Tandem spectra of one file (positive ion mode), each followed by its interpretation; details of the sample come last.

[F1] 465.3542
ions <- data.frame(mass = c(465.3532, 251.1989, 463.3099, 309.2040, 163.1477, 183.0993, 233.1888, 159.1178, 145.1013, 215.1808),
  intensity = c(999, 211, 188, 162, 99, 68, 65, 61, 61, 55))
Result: By mass alone: 163.1477 C12H19+, 145.1013 C11H13+. Eluted at 296 s.

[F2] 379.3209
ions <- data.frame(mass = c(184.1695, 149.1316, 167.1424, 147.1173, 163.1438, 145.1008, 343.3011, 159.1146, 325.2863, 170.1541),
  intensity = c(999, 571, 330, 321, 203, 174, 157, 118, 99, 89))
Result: Best ion formula, uncertain: C24H43O3+. Eluted at 288 s.

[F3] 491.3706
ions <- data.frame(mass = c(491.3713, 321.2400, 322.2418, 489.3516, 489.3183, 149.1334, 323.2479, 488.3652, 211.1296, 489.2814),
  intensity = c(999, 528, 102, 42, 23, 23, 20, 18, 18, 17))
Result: Best ion formula, uncertain: C30H51O5+. A better scan would help confirm this. Eluted at 305 s.
Peaks: 321.2400: C20H33O3+ | 491.3713: C30H51O5+ (precursor)

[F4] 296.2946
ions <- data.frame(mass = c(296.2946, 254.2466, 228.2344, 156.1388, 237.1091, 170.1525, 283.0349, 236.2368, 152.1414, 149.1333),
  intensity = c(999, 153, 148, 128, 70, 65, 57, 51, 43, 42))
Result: Ion C19H38NO+, likely [M+H]+ of C19H37NO; structure open. Eluted at 281 s.

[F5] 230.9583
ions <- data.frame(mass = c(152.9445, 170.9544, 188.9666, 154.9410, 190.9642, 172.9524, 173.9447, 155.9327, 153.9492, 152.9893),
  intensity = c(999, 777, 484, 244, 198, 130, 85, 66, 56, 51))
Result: Reads as inorganic or metal-containing ion. Eluted at 19 s.

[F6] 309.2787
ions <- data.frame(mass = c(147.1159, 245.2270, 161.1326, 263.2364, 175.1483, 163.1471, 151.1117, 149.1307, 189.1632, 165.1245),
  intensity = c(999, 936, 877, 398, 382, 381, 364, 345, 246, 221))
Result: A weak lead: FA 18:2 ethyl ester, C20H36O2, [M+H]+. Eluted at 258 s.
Peaks: 147.1159: C11H15+ | 151.1117: C10H15O+ | 161.1326: C12H17+ | 163.1471: C12H19+ | 263.2364: C18H31O+ (C2H6O lost)

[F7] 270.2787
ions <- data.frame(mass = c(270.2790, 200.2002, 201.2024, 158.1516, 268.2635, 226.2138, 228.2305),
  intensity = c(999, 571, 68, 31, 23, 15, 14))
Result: Ion C17H36NO+, likely [M+H]+ of C17H35NO; structure open. Likely class: Fatty Acyls. Eluted at 241 s.
Chance of each structure for C17H35NO [M+H]+: amylamine-C12:0, CCCCCCCCCCCC(=O)NCCCCC 0.30 | other 0.70
Peaks: 200.2002: C12H26NO+ (C5H10 lost) | 270.2790: C17H36NO+ (precursor)

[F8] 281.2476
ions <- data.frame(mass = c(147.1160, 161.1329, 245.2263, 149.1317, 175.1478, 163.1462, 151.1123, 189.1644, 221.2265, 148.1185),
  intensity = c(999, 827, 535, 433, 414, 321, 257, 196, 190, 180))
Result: Best ion formula, uncertain: C18H33O2+. May be an in-source fragment. Eluted at 278 s.

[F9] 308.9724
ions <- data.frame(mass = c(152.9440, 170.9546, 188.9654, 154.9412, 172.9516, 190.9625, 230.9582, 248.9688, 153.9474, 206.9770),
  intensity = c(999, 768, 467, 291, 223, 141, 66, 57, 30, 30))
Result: Reads as inorganic or metal-containing ion. Eluted at 18 s.

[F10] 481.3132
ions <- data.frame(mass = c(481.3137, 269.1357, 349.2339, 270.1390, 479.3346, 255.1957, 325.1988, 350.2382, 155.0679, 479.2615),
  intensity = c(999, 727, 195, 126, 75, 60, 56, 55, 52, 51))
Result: Ion C25H46NaO7+, likely [M+Na]+ of C25H46O7; structure open. Eluted at 248 s.
Peaks: 155.0679: C6H12NaO3+ | 269.1357: C12H22NaO5+ | 349.2339: C19H34NaO4+ | 481.3137: C25H46NaO7+ (precursor)

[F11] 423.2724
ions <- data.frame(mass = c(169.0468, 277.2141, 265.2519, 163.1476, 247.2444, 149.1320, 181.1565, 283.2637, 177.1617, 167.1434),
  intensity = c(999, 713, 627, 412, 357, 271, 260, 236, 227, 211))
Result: Best ion formula, uncertain: C22H40NaO6+. A better scan would help confirm this. Eluted at 295 s.
Peaks: 149.1320: C11H17+ | 163.1476: C12H19+ | 167.1434: C11H19O+ | 169.0468: C6H10NaO4+ | 181.1565: C10H22NaO+ | 265.2519: C18H33O+ | 277.2141: C18H29O2+

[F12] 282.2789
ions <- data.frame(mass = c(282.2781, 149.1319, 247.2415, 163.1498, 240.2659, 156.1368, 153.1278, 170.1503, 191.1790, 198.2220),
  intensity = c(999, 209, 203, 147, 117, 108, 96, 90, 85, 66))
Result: Ion formula C18H36NO+; adduct and structure open. A better scan would help confirm this. Eluted at 238 s.
Chance of each structure for C18H35NO [M+H]+: N-cyclohexyldodecanamide, CCCCCCCCCCCC(=O)NC1CCCCC1 0.15 | amylamine-C13:1, C=CCCCCCCCCCCC(=O)NCCCCC 0.04 | C=CCCCCNC(=O)CCCCCCCCCCC (in silico) 0.04 | other 0.77
Peaks: 149.1319: C11H17+ | 153.1278: C10H17O+ | 156.1368: C9H18NO+ | 247.2415: C18H31+ (H2O + NH3 lost) | 282.2781: C18H36NO+ (precursor)

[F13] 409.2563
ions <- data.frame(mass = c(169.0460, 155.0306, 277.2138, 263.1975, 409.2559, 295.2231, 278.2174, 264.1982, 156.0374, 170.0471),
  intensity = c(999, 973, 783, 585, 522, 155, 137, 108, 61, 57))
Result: Best ion formula, uncertain: C21H38NaO6+. Eluted at 272 s.
Chance of each structure for C21H38O6 [M+Na]+: CryptoMeridiol 11-rhaMnoside, CC1OC(OC(C)(C)C2CCC3(C)CCCC(C)(O)C3C2)C(O)C(O)C1O 0.08 | other 0.92
Peaks: 155.0306: C5H8NaO4+ | 169.0460: C6H10NaO4+ | 263.1975: C15H28NaO2+ | 277.2138: C16H30NaO2+ | 295.2231: C16H32NaO3+ | 409.2559: C21H38NaO6+ (precursor)

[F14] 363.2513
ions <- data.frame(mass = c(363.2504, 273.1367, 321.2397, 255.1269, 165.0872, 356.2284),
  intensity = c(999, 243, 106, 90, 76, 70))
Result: Ion formula C20H36NaO4+; adduct and structure open. This ion alone may not settle the call. Eluted at 261 s.

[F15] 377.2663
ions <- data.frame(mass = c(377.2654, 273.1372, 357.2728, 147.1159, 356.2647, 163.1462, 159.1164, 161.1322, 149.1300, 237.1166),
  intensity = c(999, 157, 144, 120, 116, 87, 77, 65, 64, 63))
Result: By mass alone: 161.1322 C12H17+, 159.1164 C12H15+, 147.1159 C11H15+. Eluted at 281 s.

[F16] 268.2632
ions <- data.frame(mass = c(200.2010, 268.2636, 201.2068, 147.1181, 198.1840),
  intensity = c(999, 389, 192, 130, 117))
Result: Ion C17H34NO+, likely [M+H]+ of C17H33NO; structure open. Eluted at 235 s.
Chance of each structure for C17H33NO [M+H]+: N-cyclopentyldodecanamide, CCCCCCCCCCCC(=O)NC1CCCC1 0.25 | 2-butyl-N-cyclopentyloctanamide, CCCCCCC(CCCC)C(=O)NC1CCCC1 0.04 | other 0.71
Peaks: 198.1840: C12H24NO+ (C5H10 lost) | 200.2010: C12H26NO+ (C5H8 lost) | 268.2636: C17H34NO+ (precursor)

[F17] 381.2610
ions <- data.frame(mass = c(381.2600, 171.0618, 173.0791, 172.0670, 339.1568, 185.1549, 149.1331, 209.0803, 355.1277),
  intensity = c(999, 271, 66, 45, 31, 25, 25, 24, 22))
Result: Best ion formula, uncertain: C20H38NaO5+. A better scan would help confirm this. Eluted at 106 s.
Peaks: 171.0618: C6H12NaO4+ | 381.2600: C20H38NaO5+ (precursor)

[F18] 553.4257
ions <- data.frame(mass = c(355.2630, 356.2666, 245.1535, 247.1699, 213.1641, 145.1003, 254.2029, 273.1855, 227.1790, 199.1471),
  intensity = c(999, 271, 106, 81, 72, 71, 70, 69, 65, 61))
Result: [M+H-2H2O]+ of C36H60O6; probably C=CCCCCCCCCCC(=O)OC1CCC2(C)C(C1)CC(O)C1C2CC(O)C2(C)C(C(C)CCC(=O)O)CCC12 or a near isomer. Eluted at 293 s.
Chance of each structure for C36H60O6 [M+H-2H2O]+: C=CCCCCCCCCCC(=O)OC1CCC2(C)C(C1)CC(O)C1C2CC(O)C2(C)C(C(C)CCC(=O)O)CCC12 0.78 | other 0.22
Peaks: 145.1003: C11H13+ | 199.1471: C15H19+ | 227.1790: C17H23+ | 245.1535: C16H21O2+ | 355.2630: C24H35O2+

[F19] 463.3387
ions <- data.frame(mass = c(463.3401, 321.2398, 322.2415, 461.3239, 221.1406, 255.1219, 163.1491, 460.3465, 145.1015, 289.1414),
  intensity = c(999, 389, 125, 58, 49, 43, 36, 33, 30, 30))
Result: Best ion formula, uncertain: C26H48NaO5+. A better scan would help confirm this. Eluted at 269 s.
Peaks: 145.1015: C11H13+ | 321.2398: C18H34NaO3+ | 463.3401: C26H48NaO5+ (precursor)

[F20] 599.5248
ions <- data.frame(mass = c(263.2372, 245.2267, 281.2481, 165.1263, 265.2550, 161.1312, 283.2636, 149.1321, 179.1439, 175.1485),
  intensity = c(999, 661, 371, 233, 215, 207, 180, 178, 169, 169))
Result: Best ion formula, uncertain: C36H71O6+. Eluted at 167 s.

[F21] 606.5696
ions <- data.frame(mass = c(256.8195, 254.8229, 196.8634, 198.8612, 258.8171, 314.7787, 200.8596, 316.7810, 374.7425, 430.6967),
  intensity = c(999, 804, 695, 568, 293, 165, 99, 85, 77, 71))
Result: Reads as inorganic or metal-containing ion. Eluted at 14 s.

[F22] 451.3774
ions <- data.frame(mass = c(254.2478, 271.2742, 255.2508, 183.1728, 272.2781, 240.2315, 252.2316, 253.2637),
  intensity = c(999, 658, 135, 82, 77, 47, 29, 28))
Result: Ion formula C28H51O4+; adduct and structure open. A better scan would help confirm this. Some main peaks are unassigned, so the spectrum may be mixed. Eluted at 306 s.

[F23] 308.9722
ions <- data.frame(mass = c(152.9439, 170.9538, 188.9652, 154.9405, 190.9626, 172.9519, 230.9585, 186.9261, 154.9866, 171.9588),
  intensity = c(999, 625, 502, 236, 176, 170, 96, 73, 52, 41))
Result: Reads as inorganic or metal-containing ion. Eluted at 72 s.

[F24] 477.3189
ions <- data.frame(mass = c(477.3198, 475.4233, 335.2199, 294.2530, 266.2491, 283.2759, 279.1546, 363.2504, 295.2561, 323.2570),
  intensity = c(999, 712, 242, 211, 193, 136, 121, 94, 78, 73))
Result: Best ion formula, uncertain: C26H46NaO6+. A better scan would help confirm this. Eluted at 305 s.

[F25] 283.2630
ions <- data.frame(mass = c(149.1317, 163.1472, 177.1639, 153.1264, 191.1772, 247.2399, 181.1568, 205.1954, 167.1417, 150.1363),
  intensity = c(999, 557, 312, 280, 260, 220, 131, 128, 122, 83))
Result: Ion C18H35O2+, likely [M+H]+ of C18H34O2; structure open. Eluted at 194 s.

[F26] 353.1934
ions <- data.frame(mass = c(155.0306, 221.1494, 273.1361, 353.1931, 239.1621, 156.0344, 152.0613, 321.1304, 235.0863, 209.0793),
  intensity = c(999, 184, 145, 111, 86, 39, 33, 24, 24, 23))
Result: Best ion formula, uncertain: C17H30NaO6+. Eluted at 144 s.
Peaks: 155.0306: C5H8NaO4+ | 353.1931: C17H30NaO6+ (precursor)

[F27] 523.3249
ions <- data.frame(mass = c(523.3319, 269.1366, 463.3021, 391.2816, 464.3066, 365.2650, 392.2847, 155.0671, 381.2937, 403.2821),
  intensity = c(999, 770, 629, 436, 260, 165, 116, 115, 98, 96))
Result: Mass differences fit C2H4O2 to 463.3021, C5H8O4 to 391.2816. Eluted at 307 s.

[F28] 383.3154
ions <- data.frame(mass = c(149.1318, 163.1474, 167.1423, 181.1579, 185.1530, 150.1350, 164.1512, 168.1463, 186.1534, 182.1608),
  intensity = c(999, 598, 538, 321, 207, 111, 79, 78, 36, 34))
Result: [M+H]+ of C23H42O4; a weak lead is 3-[(Z)-dodec-5-enoyl]oxyundecanoic acid, CCCCCCC=CCCCC(=O)OC(CCCCCCCC)CC(=O)O or something close to it. Likely class: Fatty Acyls. Eluted at 319 s.
Chance of each structure for C23H42O4 [M+H]+: 3-[(Z)-dodec-5-enoyl]oxyundecanoic acid, CCCCCCC=CCCCC(=O)OC(CCCCCCCC)CC(=O)O 0.40 | 3-undec-10-enoyloxydodecanoic acid, C=CCCCCCCCCC(=O)OC(CCCCCCCCC)CC(=O)O 0.08 | other 0.52
Peaks: 149.1318: C11H17+ | 163.1474: C12H19+ | 167.1423: C11H19O+ | 181.1579: C12H21O+ | 185.1530: C11H21O2+

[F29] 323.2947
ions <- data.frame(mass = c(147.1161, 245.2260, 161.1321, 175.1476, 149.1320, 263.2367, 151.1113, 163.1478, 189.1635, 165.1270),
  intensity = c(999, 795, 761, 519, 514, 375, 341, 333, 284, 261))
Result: A weak lead: FA 18:2 ester of isopropanol, C21H38O2, [M+H]+. Eluted at 278 s.
Peaks: 147.1161: C11H15+ | 149.1320: C11H17+ | 151.1113: C10H15O+ | 161.1321: C12H17+ | 163.1478: C12H19+ | 165.1270: C11H17O+ | 175.1476: C13H19+ | 245.2260: C18H29+ (C3H10O2 lost) | 263.2367: C18H31O+ (C3H8O lost)

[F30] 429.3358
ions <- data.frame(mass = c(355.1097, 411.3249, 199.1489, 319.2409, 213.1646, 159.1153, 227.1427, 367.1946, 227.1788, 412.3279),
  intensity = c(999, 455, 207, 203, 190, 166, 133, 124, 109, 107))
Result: Ion formula C28H45O3+; adduct and structure open. A better scan would help confirm this. Some main peaks are unassigned, so the spectrum may be mixed. Eluted at 185 s.

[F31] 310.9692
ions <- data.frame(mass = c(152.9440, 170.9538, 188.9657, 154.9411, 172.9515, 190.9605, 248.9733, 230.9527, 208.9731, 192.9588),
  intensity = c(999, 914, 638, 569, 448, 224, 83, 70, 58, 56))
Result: Reads as inorganic or metal-containing ion. Eluted at 44 s.

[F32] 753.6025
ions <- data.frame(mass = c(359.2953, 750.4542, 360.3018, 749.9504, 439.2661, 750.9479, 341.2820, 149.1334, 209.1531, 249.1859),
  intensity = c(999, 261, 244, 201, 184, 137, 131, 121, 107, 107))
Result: Ion formula C48H81O6+; adduct and structure open. A better scan would help confirm this. Eluted at 186 s.

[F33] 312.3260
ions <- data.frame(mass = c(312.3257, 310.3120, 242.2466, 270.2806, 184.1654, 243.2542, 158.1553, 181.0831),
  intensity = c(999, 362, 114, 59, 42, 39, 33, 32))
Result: Best ion formula, uncertain: C20H42NO+. Eluted at 314 s.

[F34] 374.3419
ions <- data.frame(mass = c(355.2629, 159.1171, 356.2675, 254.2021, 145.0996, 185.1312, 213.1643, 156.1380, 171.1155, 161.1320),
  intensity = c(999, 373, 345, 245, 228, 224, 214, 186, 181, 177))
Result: Ion formula C25H44NO+; adduct and structure open. A better scan would help confirm this. Some main peaks are unassigned, so the spectrum may be mixed. Eluted at 308 s.

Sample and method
Acquired on: maXis
Material: synthetic acyl ester mixture with fatty acid C12:1
Run type: standard
Method: LC-MS/MS, maXis Q-ToF, positive mode
Dataset: Synthetic mixtures of acyl esters
